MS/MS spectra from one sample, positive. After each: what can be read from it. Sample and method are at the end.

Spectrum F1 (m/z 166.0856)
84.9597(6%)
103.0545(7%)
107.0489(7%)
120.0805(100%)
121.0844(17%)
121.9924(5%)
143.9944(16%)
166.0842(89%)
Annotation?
Mass differences fit CH2O2 to 120.0805. Candidate ion formulas, none certain: C9H12NO2+ (54% of fragment height). Top candidate: [M+H]+ of C9H11NO2. Assuming C9H12NO2+: fragments: 120.0805 C8H10N+, 107.0489 C7H7O+, 103.0545 C8H7+. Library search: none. Observed at 0.8 min.

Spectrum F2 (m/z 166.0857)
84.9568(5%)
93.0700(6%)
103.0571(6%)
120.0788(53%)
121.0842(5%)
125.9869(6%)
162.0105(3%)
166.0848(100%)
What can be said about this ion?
Ion formula probably C9H12NO2+. A better scan would help confirm this. Observed at 0.8 min.

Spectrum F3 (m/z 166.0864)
84.9603(4%)
103.0568(4%)
120.0812(88%) <C8H10N+ phenylalanine immonium>
121.0838(10%)
130.9669(3%)
143.9971(7%)
149.0581(4%)
162.0068(2%)
166.0856(100%) <precursor>
Which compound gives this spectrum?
[M+H]+ of C9H11NO2, probably Phenylalanine, NC(Cc1ccccc1)C(=O)O. A better scan would help confirm this. Estimated probability 0.72. Observed at 0.9 min.
Ranked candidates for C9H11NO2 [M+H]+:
- Phenylalanine, NC(Cc1ccccc1)C(=O)O (72%)
- other (28%)

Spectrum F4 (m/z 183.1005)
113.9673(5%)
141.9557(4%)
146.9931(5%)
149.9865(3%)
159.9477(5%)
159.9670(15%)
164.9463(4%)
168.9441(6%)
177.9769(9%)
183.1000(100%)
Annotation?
Ion formula probably C10H15O3+. A better scan would help confirm this. Observed at 1.5 min.

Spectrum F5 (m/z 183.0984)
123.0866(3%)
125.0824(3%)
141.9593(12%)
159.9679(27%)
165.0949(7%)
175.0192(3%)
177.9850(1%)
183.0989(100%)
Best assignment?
Ion formula probably C6H11N6O+. A better scan would help confirm this. Observed at 1.6 min.

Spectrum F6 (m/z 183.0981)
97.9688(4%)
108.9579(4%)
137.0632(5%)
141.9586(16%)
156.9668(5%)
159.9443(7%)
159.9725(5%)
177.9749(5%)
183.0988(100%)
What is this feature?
Ion formula probably C6H11N6O+. A better scan would help confirm this. Observed at 1.7 min.

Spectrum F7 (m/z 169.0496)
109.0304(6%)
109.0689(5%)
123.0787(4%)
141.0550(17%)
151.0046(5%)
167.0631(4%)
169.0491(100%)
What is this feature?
Likely formula C8H8O4 ([M+H]+, ion C8H9O4+). Observed at 2.2 min.

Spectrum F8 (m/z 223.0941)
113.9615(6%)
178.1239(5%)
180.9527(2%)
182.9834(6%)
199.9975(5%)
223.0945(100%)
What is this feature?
Ion formula probably C10H16NaO4+. A better scan would help confirm this. Observed at 2.2 min.

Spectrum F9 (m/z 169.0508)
95.0876(4%)
109.0289(3%) <C6H5O2+>
126.0346(12%)
141.0543(31%) <C7H9O3+>
144.9589(3%)
151.0799(3%)
151.1072(3%)
164.0047(3%)
169.0480(100%) <precursor>
Best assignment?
Likely formula C8H8O4 ([M+H]+, ion C8H9O4+). A better scan would help confirm this. Estimated probability 0.83. Observed at 2.3 min.
Ranked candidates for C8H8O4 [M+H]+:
- 2,6-Dimethoxyquinone, COC1=CC(=O)C=C(OC)C1=O (19%)
- 3-methoxy-6-methylcyclohex-5-ene-1,2,4-trione, COC1C(=O)C=C(C)C(=O)C1=O (3%)
- other (78%)

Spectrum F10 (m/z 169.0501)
93.0330(3%) <C6H5O+>
109.0279(5%) <C6H5O2+>
125.0616(8%)
126.0280(6%)
141.0279(2%)
141.0540(18%) <C7H9O3+>
142.0605(1%)
151.0356(2%)
169.0483(100%) <precursor>
What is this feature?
Likely formula C8H8O4 ([M+H]+, ion C8H9O4+). Estimated probability 0.86. Observed at 2.3 min.
Ranked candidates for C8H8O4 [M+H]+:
- 2,6-Dimethoxyquinone, COC1=CC(=O)C=C(OC)C1=O (23%)
- 3-methoxy-6-methylcyclohex-5-ene-1,2,4-trione, COC1C(=O)C=C(C)C(=O)C1=O (4%)
- other (73%)

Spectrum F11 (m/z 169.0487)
109.0283(2%) <C6H5O2+>
111.0450(2%) <C6H7O2+>
125.0538(1%)
126.0325(3%)
141.0554(11%) <C7H9O3+>
151.0108(2%)
151.0520(2%)
169.0500(100%) <precursor>
What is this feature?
Likely formula C8H8O4 ([M+H]+, ion C8H9O4+). Estimated probability 0.81. Observed at 2.3 min.
Ranked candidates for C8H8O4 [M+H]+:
- 2,6-Dimethoxyquinone, COC1=CC(=O)C=C(OC)C1=O (30%)
- 2,5-Dimethoxy-1,4-benzoquinone, COC1=CC(=O)C(OC)=CC1=O (17%)
- 4,5-dimethoxycyclohexa-3,5-diene-1,2-dione, COC1=CC(=O)C(=O)C=C1OC (9%)
- 3,5-dimethoxycyclohexa-3,5-diene-1,2-dione, COC1=CC(=O)C(=O)C(OC)=C1 (5%)
- other (39%)

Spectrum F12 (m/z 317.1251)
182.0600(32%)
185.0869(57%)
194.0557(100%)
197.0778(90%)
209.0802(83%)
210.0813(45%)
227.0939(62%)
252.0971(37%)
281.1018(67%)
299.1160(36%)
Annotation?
Ion formula probably C14H21O8+. A better scan would help confirm this. Some main peaks are unassigned, so the spectrum may be mixed. Observed at 2.5 min.

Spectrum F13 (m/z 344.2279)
89.0577(5%)
133.0843(14%)
177.1137(6%)
221.1415(7%)
239.0603(4%)
284.1912(4%)
306.1107(4%)
327.2018(100%) <C14H31O8+>
328.2025(15%)
344.2269(12%) <precursor>
Which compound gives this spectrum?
Ion formula probably C14H34NO8+. Another ion of the same compound would help confirm this. Estimated probability 0.78. Observed at 2.5 min.

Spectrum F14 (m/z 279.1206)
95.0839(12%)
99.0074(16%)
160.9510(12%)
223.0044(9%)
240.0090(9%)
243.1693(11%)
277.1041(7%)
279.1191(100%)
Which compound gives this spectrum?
Ion formula probably C13H20NaO5+. Another ion of the same compound would help confirm this. Observed at 2.6 min.

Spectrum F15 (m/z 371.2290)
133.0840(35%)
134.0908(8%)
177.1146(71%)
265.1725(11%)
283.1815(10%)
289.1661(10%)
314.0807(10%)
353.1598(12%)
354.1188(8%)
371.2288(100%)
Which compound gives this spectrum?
Composition C16H35O9+; not identified further. A better scan would help confirm this. Some main peaks are unassigned, so the spectrum may be mixed. Observed at 2.6 min.

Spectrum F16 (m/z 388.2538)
89.0600(8%) <C4H9O2+>
108.0928(4%)
177.1115(6%) <C8H17O4+>
207.1388(5%) <C13H19O2+>
221.1369(9%)
225.1510(4%)
327.2045(4%)
371.2278(100%) <C16H35O9+>
372.2281(19%)
388.2532(40%) <precursor>
Annotation?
[M+NH4]+ of C16H34O9, probably Octaethylene glycol, OCCOCCOCCOCCOCCOCCOCCOCCO. Likely class: Organooxygen compounds. A better scan would help confirm this. Estimated probability 0.85. Observed at 2.6 min.
Ranked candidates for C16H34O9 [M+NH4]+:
- Octaethylene glycol, OCCOCCOCCOCCOCCOCCOCCOCCO (85%)
- other (15%)

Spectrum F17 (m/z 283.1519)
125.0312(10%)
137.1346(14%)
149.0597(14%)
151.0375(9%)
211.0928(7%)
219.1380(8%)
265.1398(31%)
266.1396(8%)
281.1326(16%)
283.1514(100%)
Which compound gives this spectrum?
Ion formula probably C15H23O5+. A better scan would help confirm this. Observed at 2.7 min.

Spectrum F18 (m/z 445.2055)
156.1051(5%)
175.0744(11%) <C11H11O2+>
187.1121(10%) <C13H15O+>
189.0905(5%) <C12H13O2+>
247.1378(15%)
248.1346(10%)
265.1439(100%) <C15H21O4+>
266.1474(24%)
267.1542(5%)
281.0930(5%)
Annotation?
Likely formula C21H32O10 ([M+H]+, ion C21H33O10+). A better scan would help confirm this. Estimated probability 0.81. Observed at 2.7 min.
Ranked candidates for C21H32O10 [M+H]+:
- dihydrophaseic acid 4-O-glucoside, CC(C=CC1(O)C2(C)COC1(C)CC(OC1OC(CO)C(O)C(O)C1O)C2)=CC(=O)O (38%)
- other (62%)

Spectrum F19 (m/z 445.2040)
95.0437(8%)
127.0745(8%) <C7H11O2+>
165.0475(10%)
169.1096(10%)
193.0829(15%)
199.1051(8%)
247.1270(19%)
265.1424(100%) <C15H21O4+>
267.1517(9%)
283.0423(9%)
Which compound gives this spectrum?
[M+H]+ of C21H32O10; a weak lead is dihydrophaseic acid 4-O-glucoside, CC(C=CC1(O)C2(C)COC1(C)CC(OC1OC(CO)C(O)C(O)C1O)C2)=CC(=O)O or something close to it. A better scan would help confirm this. Estimated probability 0.54. Observed at 2.7 min.
Ranked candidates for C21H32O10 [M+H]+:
- dihydrophaseic acid 4-O-glucoside, CC(C=CC1(O)C2(C)COC1(C)CC(OC1OC(CO)C(O)C(O)C1O)C2)=CC(=O)O (40%)
- other (60%)

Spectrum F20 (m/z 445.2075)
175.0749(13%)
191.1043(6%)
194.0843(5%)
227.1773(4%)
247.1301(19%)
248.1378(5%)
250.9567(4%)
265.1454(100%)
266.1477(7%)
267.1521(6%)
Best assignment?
Composition C21H33O10+; not identified further. A better scan would help confirm this. Observed at 2.7 min.

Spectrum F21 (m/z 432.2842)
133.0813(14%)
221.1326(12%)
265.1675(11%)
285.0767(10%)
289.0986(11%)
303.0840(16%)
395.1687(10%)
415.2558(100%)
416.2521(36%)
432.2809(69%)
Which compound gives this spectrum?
Mass differences fit NH3 to 415.2558. Candidate ion formulas, none certain: C24H38N3O4+ (41% of fragment height). Assuming C24H38N3O4+: peaks explained: 416.2521 C23H34N3O4+, 415.2558 C24H35N2O4+, 221.1326 C17H17+. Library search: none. Observed at 2.7 min.

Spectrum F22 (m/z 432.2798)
133.0851(31%) <C6H13O3+>
137.0569(5%)
177.1124(14%) <C8H17O4+>
208.9516(4%)
221.1296(3%)
327.1981(4%)
415.2525(100%) <C18H39O10+>
416.2513(18%) <C17H38NO10+>
416.2864(5%)
432.2792(72%) <precursor>
What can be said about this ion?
[M+NH4]+ of C18H38O10, probably Nonaethylene glycol, OCCOCCOCCOCCOCCOCCOCCOCCOCCO. Likely class: Organooxygen compounds. Estimated probability 0.83. Observed at 2.7 min.
Ranked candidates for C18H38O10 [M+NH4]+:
- Nonaethylene glycol, OCCOCCOCCOCCOCCOCCOCCOCCOCCO (83%)
- other (17%)

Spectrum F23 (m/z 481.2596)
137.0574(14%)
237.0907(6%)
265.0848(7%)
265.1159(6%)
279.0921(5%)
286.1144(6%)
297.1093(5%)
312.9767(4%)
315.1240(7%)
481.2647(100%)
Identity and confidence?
Ion formula probably C20H42NaO11+. Another ion of the same compound would help confirm this. Observed at 2.8 min.

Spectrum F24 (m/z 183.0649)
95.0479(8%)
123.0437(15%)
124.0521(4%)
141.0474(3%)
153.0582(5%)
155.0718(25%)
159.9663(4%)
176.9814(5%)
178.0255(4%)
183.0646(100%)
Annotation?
[M+H]+ of C9H10O4, probably Syringaldehyde, COc1cc(C=O)cc(OC)c1O. Observed at 2.8 min.

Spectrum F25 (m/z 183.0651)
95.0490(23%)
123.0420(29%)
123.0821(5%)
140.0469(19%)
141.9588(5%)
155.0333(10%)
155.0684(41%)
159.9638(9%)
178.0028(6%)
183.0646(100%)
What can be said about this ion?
Composition C9H11O4+; not identified further. A better scan would help confirm this. Observed at 2.8 min.

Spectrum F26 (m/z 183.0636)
97.9663(18%)
113.9625(18%)
123.0432(43%) <C7H7O2+>
124.0498(17%)
140.0445(18%)
155.0356(12%)
155.0705(78%) <C8H11O3+>
159.9659(20%)
177.9806(6%)
183.0660(100%) <precursor>
Best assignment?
[M+H]+ of C9H10O4; best candidate, uncertain: Syringaldehyde, COc1cc(C=O)cc(OC)c1O. A better scan would help confirm this. Estimated probability 0.52. Observed at 2.9 min.
Ranked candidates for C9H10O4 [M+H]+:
- Syringaldehyde, COc1cc(C=O)cc(OC)c1O (52%)
- other (48%)

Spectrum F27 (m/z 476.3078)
133.0839(10%)
134.0940(8%)
177.1101(10%)
265.1690(10%)
277.0943(7%)
333.9515(6%)
459.2812(73%) <C20H43O11+>
460.2955(12%)
461.2844(11%)
476.3082(100%) <precursor>
What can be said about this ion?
[M+NH4]+ of C20H42O11, probably decaethylene glycol, OCCOCCOCCOCCOCCOCCOCCOCCOCCOCCO. A better scan would help confirm this. Estimated probability 0.78. Observed at 2.9 min.
Ranked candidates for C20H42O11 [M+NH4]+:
- decaethylene glycol, OCCOCCOCCOCCOCCOCCOCCOCCOCCOCCO (78%)
- other (22%)

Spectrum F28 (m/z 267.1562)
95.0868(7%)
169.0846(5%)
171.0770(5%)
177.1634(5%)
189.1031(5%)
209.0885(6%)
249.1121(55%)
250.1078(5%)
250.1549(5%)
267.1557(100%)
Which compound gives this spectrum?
Ion formula probably C13H24NaO4+. A better scan would help confirm this. Observed at 2.9 min.

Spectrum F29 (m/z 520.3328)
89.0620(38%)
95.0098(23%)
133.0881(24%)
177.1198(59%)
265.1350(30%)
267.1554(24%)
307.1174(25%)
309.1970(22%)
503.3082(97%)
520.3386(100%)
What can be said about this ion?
Mass differences fit NH3 to 503.3082. No formula scored well. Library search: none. Observed at 2.9 min.

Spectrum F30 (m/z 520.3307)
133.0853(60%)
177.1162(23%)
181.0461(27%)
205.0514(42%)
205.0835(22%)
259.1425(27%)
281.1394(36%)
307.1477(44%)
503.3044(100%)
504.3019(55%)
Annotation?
Composition C22H50NO12+; not identified further. A better scan would help confirm this. Observed at 2.9 min.

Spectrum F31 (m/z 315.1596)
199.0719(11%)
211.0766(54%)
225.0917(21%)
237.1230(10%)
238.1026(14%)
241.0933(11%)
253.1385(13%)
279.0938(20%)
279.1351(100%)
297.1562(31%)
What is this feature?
Ion formula probably C19H23O4+. Observed at 2.9 min.

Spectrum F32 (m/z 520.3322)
133.0828(13%)
213.0179(8%)
219.1001(14%) <C13H15O3+>
267.1586(18%) <C15H23O4+>
297.1165(10%)
321.1332(7%)
420.0800(10%)
503.3088(70%) <C22H47O12+>
504.3132(10%)
520.3362(100%) <precursor>
Annotation?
[M+NH4]+ of C22H46O12, probably undecaethylene glycol, OCCOCCOCCOCCOCCOCCOCCOCCOCCOCCOCCO. Likely class: Organooxygen compounds. A better scan would help confirm this. Estimated probability 0.71. Observed at 3.0 min.
Ranked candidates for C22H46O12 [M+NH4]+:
- undecaethylene glycol, OCCOCCOCCOCCOCCOCCOCCOCCOCCOCCOCCO (71%)
- other (29%)

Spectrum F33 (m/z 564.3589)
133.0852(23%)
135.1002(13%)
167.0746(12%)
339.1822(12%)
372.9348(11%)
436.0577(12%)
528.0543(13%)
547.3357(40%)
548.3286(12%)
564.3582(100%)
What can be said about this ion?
Composition C24H54NO13+; not identified further. A better scan would help confirm this. Observed at 3.0 min.

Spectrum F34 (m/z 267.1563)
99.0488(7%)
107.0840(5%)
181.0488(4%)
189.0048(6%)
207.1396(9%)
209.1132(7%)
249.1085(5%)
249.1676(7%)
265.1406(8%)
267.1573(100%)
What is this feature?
Likely formula C13H24O4 ([M+Na]+, ion C13H24NaO4+). Observed at 3.0 min.

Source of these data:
Source: Homo sapiens
MS platform: maXis
Preparation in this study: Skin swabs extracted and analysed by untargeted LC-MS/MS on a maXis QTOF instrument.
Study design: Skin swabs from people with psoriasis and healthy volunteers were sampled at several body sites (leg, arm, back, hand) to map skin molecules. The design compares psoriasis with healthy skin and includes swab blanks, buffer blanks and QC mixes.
Material: skin swab
Clinical group: healthy
Data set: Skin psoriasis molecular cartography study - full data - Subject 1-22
